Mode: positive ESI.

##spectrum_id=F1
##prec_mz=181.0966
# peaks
181.096, int 999 C9H13N2O2+ precursor
170.059, int 74
156.983, int 81
153.101, int 105 C8H13N2O+
146.063, int 37
143.072, int 34
142.063, int 70
138.072, int 41
137.072, int 37
135.091, int 60 C8H11N2+
132.080, int 73
131.068, int 41
130.062, int 107
125.069, int 562 C6H9N2O+
115.053, int 72
110.070, int 81
103.051, int 36
97.993, int 31
$$$$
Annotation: Tentative composition C9H13N2O2+. This scan alone may not settle the call. RT 2.9 min.

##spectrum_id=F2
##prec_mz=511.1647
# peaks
269.073, int 50
268.079, int 122
267.076, int 999
203.078, int 207 C9H12N2NaO2+
181.096, int 36
155.081, int 44
127.085, int 37
$$$$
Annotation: Tentative composition C20H32N4NaO6S2+. RT 2.9 min.

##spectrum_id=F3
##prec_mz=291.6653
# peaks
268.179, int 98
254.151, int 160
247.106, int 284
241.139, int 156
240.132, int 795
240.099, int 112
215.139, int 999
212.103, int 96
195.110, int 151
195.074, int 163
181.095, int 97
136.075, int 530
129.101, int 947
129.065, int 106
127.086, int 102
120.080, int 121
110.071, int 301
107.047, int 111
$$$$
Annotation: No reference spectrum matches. No confident formula. RT 3.0 min.

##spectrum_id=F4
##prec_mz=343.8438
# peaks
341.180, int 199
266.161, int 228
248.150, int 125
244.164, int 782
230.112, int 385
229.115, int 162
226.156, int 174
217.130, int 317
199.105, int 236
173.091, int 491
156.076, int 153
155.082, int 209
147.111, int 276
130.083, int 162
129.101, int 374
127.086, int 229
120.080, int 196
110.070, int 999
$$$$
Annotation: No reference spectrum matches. No confident formula. Fragments with one fitting formula: 120.080 C8H10N+, 110.070 C5H8N3+. Possible markers: 120.080 (phenylalanine immonium), 110.070 (histidine immonium). RT 3.0 min.

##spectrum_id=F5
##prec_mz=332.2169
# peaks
285.119, int 75
235.113, int 70
232.130, int 74 C14H18NO2+
231.124, int 66
219.132, int 263 C9H19N2O4+
213.161, int 97
201.122, int 152 C9H17N2O3+
186.168, int 92
185.164, int 999 C10H21N2O+
180.078, int 65 C13H10N+
158.091, int 83 C6H12N3O2+
156.078, int 70
143.078, int 84
129.102, int 125 C6H13N2O+
120.078, int 169
120.064, int 105 C4H10NO3+
118.085, int 81 C5H12NO2+
110.068, int 100
$$$$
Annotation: Tentative composition C15H30N3O5+. RT 3.0 min.
Possible structures for C15H29N3O5 [M+H]+ (probability): 0.10 Leu-Val-Thr, CC(C)CC(N)C(=O)NC(C(=O)NC(C(=O)O)C(C)O)C(C)C; 0.04 Ile-Val-Thr, CCC(C)C(N)C(=O)NC(C(=O)NC(C(=O)O)C(C)O)C(C)C; 0.86 not listed

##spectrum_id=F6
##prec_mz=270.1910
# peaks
270.191, int 179 C12H24N5O2+ precursor
253.164, int 52 C12H21N4O2+
212.146, int 147
211.143, int 999 C11H19N2O2+
184.151, int 58
183.148, int 545 C10H19N2O+
166.121, int 87 C10H16NO+
141.101, int 57 C7H13N2O+
138.126, int 69 C9H16N+
98.058, int 94
$$$$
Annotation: [M+H]+ of C12H23N5O2; a weak lead is cyclo(L-Leu-Arg), CC(C)CC1NC(=O)C(CCCNC(=N)N)NC1=O or something close to it. Class: Carboxylic acids and derivatives. RT 3.0 min.
Possible structures for C12H23N5O2 [M+H]+ (probability): 0.36 cyclo(L-Leu-Arg), CC(C)CC1NC(=O)C(CCCNC(=N)N)NC1=O; 0.08 CCC(C)C1NC(=O)C(CCCNC(=N)N)NC1=O (in silico); 0.56 not listed

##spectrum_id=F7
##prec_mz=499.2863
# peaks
410.202, int 55
302.157, int 66
301.150, int 702 C14H23NO6+•
284.123, int 105
283.140, int 55
245.130, int 131
244.128, int 999 C10H18N3O4+
242.113, int 57
227.103, int 101
199.145, int 83
185.091, int 52 C8H13N2O3+
171.147, int 150 C9H19N2O+
171.072, int 92
157.096, int 46 C7H13N2O2+
155.080, int 406 C7H11N2O2+
147.076, int 224 C5H11N2O3+
130.049, int 100 C5H8NO3+
127.085, int 331
$$$$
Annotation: C22H39N6O7+; most likely C22H38N6O7 as [M+H]+. No structure assigned. RT 3.0 min.
Possible structures for C22H38N6O7 [M+H]+ (probability): 0.17 CC(C)C(N)C(=O)NC(C(=O)NCC(=O)N1CCCC1C(=O)NC(CCC(N)=O)C(=O)O)C(C)C (in silico); 0.83 not listed

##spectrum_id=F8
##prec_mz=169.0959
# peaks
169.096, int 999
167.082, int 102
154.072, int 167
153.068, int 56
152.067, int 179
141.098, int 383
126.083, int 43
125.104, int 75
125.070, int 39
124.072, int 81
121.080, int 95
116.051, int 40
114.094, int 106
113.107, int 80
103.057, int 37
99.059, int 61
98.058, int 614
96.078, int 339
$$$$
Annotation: Ion formula C8H13N2O2+; adduct and structure open. This scan alone may not settle the call. RT 3.0 min.

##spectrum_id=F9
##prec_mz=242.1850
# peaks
242.184, int 117 C12H24N3O2+ precursor
226.161, int 185
225.158, int 999 C12H21N2O2+
197.163, int 582 C11H21N2O+
181.096, int 802
180.137, int 63 C11H18NO+
175.120, int 140
170.101, int 91
169.094, int 107
153.099, int 85
152.143, int 334 C10H18N+
141.101, int 652 C7H13N2O+
125.070, int 284 C6H9N2O+
120.077, int 54
113.105, int 530 C6H13N2+
113.031, int 176
112.074, int 88
110.071, int 68 C5H8N3+
$$$$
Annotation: C12H24N3O2+; most likely C12H23N3O2 as [M+H]+. No structure assigned. RT 3.1 min.
Possible structures for C12H23N3O2 [M+H]+ (probability): 0.25 3-(4-aminobutyl)-6-(2-methylpropyl)piperazine-2,5-dione, CC(C)CC1NC(=O)C(CCCCN)NC1=O; 0.06 3-(4-aminobutyl)-6-[(2S)-butan-2-yl]piperazine-2,5-dione, CCC(C)C1NC(=O)C(CCCCN)NC1=O (in silico); 0.69 not listed

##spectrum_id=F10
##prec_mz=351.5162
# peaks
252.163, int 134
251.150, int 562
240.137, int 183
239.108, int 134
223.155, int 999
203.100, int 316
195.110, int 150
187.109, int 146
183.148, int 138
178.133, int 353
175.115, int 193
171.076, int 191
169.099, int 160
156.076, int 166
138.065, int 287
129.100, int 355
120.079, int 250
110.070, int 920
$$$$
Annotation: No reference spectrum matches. No confident formula. RT 3.1 min.

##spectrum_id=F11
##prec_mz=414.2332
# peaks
414.232, int 183 C18H32N5O6+ precursor
286.150, int 266
268.163, int 219 C13H22N3O3+
260.159, int 203 C11H22N3O4+
251.111, int 55 C11H15N4O3+
244.128, int 240
240.171, int 89
209.092, int 103 C13H11N3+•
171.075, int 56 C7H11N2O3+
166.084, int 106 C7H10N4O+•
156.085, int 75
155.080, int 999 C7H11N2O2+
150.057, int 50
147.076, int 659 C5H11N2O3+
143.115, int 124
143.081, int 49 C6H11N2O2+
130.048, int 253 C5H8NO3+
127.085, int 155 C6H11N2O+
$$$$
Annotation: [M+H]+ of C18H31N5O6; a weak lead is CC(C)CC(NC(=O)CNC(=O)C1CCCN1)C(=O)NC(CCC(N)=O)C(=O)O or something close to it. RT 3.2 min.
Possible structures for C18H31N5O6 [M+H]+ (probability): 0.19 CC(C)CC(NC(=O)CNC(=O)C1CCCN1)C(=O)NC(CCC(N)=O)C(=O)O; 0.05 CCC(C)C(NC(=O)CNC(=O)C1CCCN1)C(=O)NC(CCC(N)=O)C(=O)O (in silico); 0.76 not listed

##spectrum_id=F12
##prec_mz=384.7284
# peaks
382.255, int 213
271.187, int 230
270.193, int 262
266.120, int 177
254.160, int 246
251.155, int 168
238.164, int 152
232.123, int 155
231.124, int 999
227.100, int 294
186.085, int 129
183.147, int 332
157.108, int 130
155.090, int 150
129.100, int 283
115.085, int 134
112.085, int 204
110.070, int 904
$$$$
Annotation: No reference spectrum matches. No confident formula. Fragments with one fitting formula: 115.085 C5H11N2O+, 112.085 C5H10N3+, 110.070 C5H8N3+. Possible markers: 110.070 (histidine immonium). RT 3.2 min.

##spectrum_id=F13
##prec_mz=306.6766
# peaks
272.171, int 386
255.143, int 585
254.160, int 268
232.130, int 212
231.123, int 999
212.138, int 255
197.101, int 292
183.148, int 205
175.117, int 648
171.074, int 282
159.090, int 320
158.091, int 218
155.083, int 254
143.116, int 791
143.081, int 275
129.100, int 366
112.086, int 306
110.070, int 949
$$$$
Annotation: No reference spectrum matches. No confident formula. RT 3.2 min.

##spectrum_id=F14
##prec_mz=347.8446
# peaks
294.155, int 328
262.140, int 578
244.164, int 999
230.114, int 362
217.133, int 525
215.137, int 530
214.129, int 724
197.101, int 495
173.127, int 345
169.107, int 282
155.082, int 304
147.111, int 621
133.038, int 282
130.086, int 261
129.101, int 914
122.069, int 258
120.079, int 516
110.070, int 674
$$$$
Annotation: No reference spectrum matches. No confident formula. Fragments with one fitting formula: 147.111 C6H15N2O2+, 130.086 C6H12NO2+, 110.070 C5H8N3+. Possible markers: 110.070 (histidine immonium). RT 3.2 min.

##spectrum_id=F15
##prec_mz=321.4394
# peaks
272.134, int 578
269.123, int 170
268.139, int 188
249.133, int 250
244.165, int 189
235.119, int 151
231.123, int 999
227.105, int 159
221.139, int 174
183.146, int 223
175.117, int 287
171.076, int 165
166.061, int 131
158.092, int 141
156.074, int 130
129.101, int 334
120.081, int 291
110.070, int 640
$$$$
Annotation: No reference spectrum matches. No confident formula. Fragments with one fitting formula: 110.070 C5H8N3+. Possible markers: 110.070 (histidine immonium). RT 3.3 min.

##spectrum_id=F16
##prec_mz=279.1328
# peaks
244.165, int 75
233.130, int 79
219.076, int 64
191.082, int 78
175.117, int 127
173.069, int 80 C10H9N2O+
163.082, int 62
146.058, int 137
143.081, int 67 C6H11N2O2+
137.076, int 93
136.074, int 999 C8H10NO+
129.100, int 97 C6H13N2O+
120.079, int 138 C8H10N+
119.047, int 212
116.068, int 186
115.086, int 75 C5H11N2O+
112.084, int 80
110.070, int 114
$$$$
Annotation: C14H19N2O4+; most likely C14H18N2O4 as [M+H]+. No structure assigned. Class: Carboxylic acids and derivatives. This scan alone may not settle the call. RT 3.3 min.
Possible structures for C14H18N2O4 [M+H]+ (probability): 0.07 tyrosyl-proline, NC(Cc1ccc(O)cc1)C(=O)N1CCCC1C(=O)O; 0.06 C=CCC(NC(=O)C(N)Cc1ccc(O)cc1)C(=O)O; 0.87 not listed

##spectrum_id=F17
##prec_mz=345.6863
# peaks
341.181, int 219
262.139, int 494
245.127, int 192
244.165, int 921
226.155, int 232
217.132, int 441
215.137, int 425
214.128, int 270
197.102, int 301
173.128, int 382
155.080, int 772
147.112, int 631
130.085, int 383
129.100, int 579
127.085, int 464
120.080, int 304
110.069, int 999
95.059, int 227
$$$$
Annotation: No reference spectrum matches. No confident formula. Fragments with one fitting formula: 120.080 C8H10N+. Possible markers: 120.080 (phenylalanine immonium). RT 3.3 min.

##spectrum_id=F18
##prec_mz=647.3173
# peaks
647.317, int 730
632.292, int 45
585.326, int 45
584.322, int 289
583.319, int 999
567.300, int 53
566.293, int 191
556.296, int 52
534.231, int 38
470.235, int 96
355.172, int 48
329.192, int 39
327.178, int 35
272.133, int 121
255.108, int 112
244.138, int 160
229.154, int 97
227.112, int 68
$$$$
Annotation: Tentative composition C26H47N8O9S+. RT 3.3 min.

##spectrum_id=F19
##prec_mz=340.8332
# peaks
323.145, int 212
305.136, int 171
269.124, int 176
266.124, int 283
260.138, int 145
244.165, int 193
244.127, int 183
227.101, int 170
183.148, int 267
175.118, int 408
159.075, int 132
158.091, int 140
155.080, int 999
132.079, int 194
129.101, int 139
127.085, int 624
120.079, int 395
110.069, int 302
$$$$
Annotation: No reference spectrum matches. No confident formula. Fragments with one fitting formula: 132.079 C9H10N+. RT 3.3 min.

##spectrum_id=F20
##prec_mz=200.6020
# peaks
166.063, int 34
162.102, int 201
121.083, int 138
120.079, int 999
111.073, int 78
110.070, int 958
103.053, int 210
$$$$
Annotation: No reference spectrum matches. No confident formula. RT 3.4 min.

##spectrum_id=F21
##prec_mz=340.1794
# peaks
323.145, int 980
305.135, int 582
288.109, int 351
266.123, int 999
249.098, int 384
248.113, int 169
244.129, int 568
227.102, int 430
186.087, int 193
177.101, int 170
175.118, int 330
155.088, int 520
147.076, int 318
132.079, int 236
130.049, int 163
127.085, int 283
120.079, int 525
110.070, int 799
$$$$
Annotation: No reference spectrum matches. No confident formula. Fragments with one fitting formula: 132.079 C9H10N+, 130.049 C5H8NO3+, 120.079 C8H10N+, 110.070 C5H8N3+. Possible markers: 120.079 (phenylalanine immonium), 110.070 (histidine immonium). RT 3.4 min.

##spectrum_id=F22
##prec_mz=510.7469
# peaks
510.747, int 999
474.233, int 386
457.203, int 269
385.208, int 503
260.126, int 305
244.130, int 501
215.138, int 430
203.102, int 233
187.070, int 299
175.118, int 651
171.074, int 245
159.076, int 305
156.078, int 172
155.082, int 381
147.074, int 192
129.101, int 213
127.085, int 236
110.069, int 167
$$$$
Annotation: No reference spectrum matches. No confident formula. Fragments with one fitting formula: 147.074 C5H11N2O3+. RT 3.4 min.

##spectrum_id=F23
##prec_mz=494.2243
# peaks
494.222, int 279 C22H32N5O8+ precursor
348.155, int 173
332.164, int 146
331.159, int 999 C13H23N4O6+
261.122, int 354 C14H17N2O3+
244.092, int 139
242.115, int 167 C15H16NO2+
234.108, int 383
233.127, int 400 C13H17N2O2+
224.103, int 162
185.091, int 702 C8H13N2O3+
171.076, int 147 C7H11N2O3+
157.096, int 526 C7H13N2O2+
155.080, int 115 C7H11N2O2+
147.074, int 174
145.060, int 225 C5H9N2O3+
136.074, int 814 C8H10NO+
129.101, int 200 C6H13N2O+
$$$$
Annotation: [M+H]+ of C22H31N5O8; a weak lead is CC(NC(=O)CNC(=O)C(CO)NC(=O)C1CCCN1C(=O)C(N)Cc1ccc(O)cc1)C(=O)O or something close to it. Class: Polypeptides. RT 3.4 min.
Possible structures for C22H31N5O8 [M+H]+ (probability): 0.69 CC(NC(=O)CNC(=O)C(CO)NC(=O)C1CCCN1C(=O)C(N)Cc1ccc(O)cc1)C(=O)O; 0.31 not listed

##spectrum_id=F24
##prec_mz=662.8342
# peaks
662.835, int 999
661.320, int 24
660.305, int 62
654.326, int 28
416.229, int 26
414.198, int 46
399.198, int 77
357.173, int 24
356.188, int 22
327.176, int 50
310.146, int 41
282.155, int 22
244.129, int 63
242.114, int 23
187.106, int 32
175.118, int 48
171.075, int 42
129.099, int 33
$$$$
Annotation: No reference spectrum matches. No confident formula. Fragments with one fitting formula: 171.075 C7H11N2O3+. RT 3.4 min.

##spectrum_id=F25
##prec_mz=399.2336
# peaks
399.234, int 999 C17H31N6O5+ precursor
244.127, int 469 C10H18N3O4+
212.101, int 164 C9H14N3O3+
198.129, int 140
197.127, int 897 C10H17N2O2+
187.106, int 175 C8H15N2O3+
177.101, int 134 C10H13N2O+
175.118, int 495 C6H15N4O2+
171.075, int 207 C7H11N2O3+
158.091, int 463 C6H12N3O2+
155.080, int 396 C7H11N2O2+
143.079, int 141
129.101, int 276 C6H13N2O+
127.086, int 225 C6H11N2O+
120.079, int 278 C8H10N+
116.070, int 298 C5H10NO2+
112.085, int 136 C5H10N3+
110.070, int 418 C5H8N3+
$$$$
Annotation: [M+H]+ of C17H30N6O5; a weak lead is Pyroglutamylisoleucylarginine, CCC(C)C(NC(=O)C1CCC(=O)N1)C(=O)NC(CCCN=C(N)N)C(=O)O or something close to it. RT 3.4 min.

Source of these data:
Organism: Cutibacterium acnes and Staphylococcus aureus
Acquired on: maXis
Preparation in this study: Supernatant adsorbed on XAD16 resin (4 h shaking), eluted with methanol, freeze-dried, resuspended; UPLC C18 (Kinetex 50x2.1 mm), maXis Q-TOF, ESI positive.
Strain: KPA171202 and JE2
Medium: BHI liquid medium
Setting: anaerobic culture
Method: C18 reversed phase, ESI positive, maXis Q-TOF
Treatment: coculture
Material: culture supernatant XAD16 extract
Project: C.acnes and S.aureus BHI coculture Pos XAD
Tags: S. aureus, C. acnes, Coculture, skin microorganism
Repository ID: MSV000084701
